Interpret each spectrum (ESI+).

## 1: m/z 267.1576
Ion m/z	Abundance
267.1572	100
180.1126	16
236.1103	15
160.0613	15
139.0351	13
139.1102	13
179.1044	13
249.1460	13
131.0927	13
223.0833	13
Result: Best ion formula, uncertain: C15H23O4+. This scan alone may not settle the call. Eluted at 47 s.

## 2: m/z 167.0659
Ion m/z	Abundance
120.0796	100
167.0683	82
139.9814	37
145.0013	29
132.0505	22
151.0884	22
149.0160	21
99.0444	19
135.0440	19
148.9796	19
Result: Fragments with one fitting formula: 99.0444 C5H7O2+. No confident formula. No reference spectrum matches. Eluted at 47 s.

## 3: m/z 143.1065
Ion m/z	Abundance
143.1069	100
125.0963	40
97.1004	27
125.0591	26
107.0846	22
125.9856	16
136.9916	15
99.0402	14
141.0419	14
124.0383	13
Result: Ion formula C8H15O2+; adduct and structure open. Eluted at 48 s.

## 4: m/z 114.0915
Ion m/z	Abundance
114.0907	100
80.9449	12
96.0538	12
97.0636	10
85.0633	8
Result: Ion formula C6H12NO+; adduct and structure open. This scan alone may not settle the call. Eluted at 48 s.

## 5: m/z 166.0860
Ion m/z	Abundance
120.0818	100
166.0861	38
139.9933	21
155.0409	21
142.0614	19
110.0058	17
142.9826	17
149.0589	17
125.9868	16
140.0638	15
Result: Ion C9H12NO2+, likely [M+H]+ of C9H11NO2; structure open. Some main peaks are unassigned, so the spectrum may be mixed. Eluted at 48 s.

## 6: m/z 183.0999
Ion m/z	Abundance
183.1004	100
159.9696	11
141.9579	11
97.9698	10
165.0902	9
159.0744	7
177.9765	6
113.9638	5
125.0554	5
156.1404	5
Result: Best ion formula, uncertain: C6H11N6O+. This scan alone may not settle the call. Eluted at 49 s.

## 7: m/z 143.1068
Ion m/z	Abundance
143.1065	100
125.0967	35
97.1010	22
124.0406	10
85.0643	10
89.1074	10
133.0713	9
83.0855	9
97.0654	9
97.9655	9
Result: Ion formula C8H15O2+; adduct and structure open. Eluted at 49 s.

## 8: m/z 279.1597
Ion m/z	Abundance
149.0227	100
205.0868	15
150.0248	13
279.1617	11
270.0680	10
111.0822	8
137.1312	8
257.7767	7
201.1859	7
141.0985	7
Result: Tentatively Dibutyl phthalate, CCCCOC(=O)c1ccccc1C(=O)OCCCC or a related isomer (C16H22O4, [M+H]+). Estimated probability 0.52. Eluted at 50 s.
Peaks: 149.0227: C8H5O3+; 205.0868: C12H13O3+ (loss of C4H10O); 279.1617: C16H23O4+ (precursor)
Ranked candidates for C16H22O4 [M+H]+: 0.24 Dibutyl phthalate, CCCCOC(=O)c1ccccc1C(=O)OCCCC; 0.10 Butyl isobutyl phthalate, CCCCOC(=O)c1ccccc1C(=O)OCC(C)C; 0.66 other

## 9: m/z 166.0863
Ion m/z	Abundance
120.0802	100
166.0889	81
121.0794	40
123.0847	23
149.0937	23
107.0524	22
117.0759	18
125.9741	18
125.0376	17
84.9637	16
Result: Neutral losses: CH2O2 to 120.0802. Fragments with one fitting formula: 120.0802 C8H10N+. Commonly read as 120.0802 (phenylalanine immonium), though other structures fit. No confident formula. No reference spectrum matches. Eluted at 50 s.

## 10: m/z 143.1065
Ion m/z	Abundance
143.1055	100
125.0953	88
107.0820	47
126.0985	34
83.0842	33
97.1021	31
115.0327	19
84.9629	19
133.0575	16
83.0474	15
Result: Tentatively gamma-Octanolactone, CCCCC1CCC(=O)O1 or a related isomer (C8H14O2, [M+H]+). Eluted at 51 s.

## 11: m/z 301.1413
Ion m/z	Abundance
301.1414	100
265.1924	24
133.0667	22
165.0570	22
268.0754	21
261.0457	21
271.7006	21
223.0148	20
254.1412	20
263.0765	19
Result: Best ion formula, uncertain: C16H22NaO4+. This scan alone may not settle the call. Some main peaks are unassigned, so the spectrum may be mixed. Eluted at 51 s.

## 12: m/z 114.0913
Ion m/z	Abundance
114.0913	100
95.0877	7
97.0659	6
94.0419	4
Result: Ion formula C6H12NO+; adduct and structure open. This scan alone may not settle the call. Eluted at 51 s.

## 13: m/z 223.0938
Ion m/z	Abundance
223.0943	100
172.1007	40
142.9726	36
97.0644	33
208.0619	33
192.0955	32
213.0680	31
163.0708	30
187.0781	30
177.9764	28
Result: Best ion formula, uncertain: C10H16NaO4+. This scan alone may not settle the call. Some main peaks are unassigned, so the spectrum may be mixed. Eluted at 52 s.

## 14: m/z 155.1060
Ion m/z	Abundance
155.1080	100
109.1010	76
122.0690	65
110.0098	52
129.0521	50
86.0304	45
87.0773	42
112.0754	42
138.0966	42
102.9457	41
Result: Best ion formula, uncertain: C9H15O2+. Some main peaks are unassigned, so the spectrum may be mixed. Eluted at 52 s.

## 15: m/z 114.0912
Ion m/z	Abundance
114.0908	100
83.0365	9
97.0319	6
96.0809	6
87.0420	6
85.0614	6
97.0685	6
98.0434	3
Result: Ion formula C6H12NO+; adduct and structure open. This scan alone may not settle the call. Eluted at 52 s.

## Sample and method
Listed for the study as a whole: Homo sapiens, environmental samples
Mass spectrometer: maXis
Preparation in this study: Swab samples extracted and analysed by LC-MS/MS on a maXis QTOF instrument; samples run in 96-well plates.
Material: house floor surface
Title: Amazon skin and environmental samples
